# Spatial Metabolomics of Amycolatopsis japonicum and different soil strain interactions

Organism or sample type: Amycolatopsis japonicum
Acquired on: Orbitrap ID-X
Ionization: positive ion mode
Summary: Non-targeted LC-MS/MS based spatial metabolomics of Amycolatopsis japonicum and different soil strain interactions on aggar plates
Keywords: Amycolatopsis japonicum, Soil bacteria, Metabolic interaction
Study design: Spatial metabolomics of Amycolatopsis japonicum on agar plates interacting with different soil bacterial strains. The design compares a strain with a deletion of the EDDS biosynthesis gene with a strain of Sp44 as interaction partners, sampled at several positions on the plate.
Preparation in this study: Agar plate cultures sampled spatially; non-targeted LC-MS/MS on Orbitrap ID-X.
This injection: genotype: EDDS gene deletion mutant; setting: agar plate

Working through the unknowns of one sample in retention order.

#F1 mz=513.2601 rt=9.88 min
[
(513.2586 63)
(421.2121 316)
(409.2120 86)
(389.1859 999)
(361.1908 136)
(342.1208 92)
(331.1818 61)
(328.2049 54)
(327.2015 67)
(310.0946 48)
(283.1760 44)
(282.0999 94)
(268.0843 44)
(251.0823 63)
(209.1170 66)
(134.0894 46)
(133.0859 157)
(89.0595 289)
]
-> Fragments with one fitting formula: 133.0859 C6H13O3+, 89.0595 C4H9O2+.

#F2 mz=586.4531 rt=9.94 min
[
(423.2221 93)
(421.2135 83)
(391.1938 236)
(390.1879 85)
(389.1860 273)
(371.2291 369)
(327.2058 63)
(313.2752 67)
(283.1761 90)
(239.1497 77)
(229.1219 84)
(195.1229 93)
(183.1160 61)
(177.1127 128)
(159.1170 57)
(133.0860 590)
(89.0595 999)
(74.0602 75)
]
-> Likely formula C29H60O10 ([M+NH4]+, ion C29H64NO10+).
Assigned peaks: 89.0595 C4H9O2+ | 133.0860 C6H13O3+ | 159.1170 C12H15+ | 177.1127 C8H17O4+ | 183.1160 C14H15+ | 195.1229 C8H19O5+ | 229.1219 C15H17O2+ | 239.1497 C10H23O6+

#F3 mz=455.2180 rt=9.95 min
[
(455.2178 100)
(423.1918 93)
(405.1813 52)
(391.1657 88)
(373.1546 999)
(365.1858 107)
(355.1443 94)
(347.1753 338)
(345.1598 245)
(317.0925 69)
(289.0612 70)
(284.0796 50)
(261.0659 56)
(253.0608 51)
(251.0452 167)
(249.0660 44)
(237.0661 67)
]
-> Likely formula C25H30N2O6 ([M+H]+, ion C25H31N2O6+).
Assigned peaks: 237.0661 C14H9N2O2+ | 249.0660 C15H9N2O2+ | 253.0608 C14H9N2O3+ | 345.1598 C22H21N2O2+ (loss of C3H10O4) | 347.1753 C22H23N2O2+ (loss of C3H8O4) | 355.1443 C23H19N2O2+ (loss of C2H12O4) | 365.1858 C22H25N2O3+ (loss of C3H6O3) | 373.1546 C23H21N2O3+ (loss of C2H10O3) | 391.1657 C23H23N2O4+ (loss of C2H8O2) | 405.1813 C24H25N2O4+ (loss of CH6O2) | 423.1918 C24H27N2O5+ (loss of CH4O) | 455.2178 C25H31N2O6+ precursor
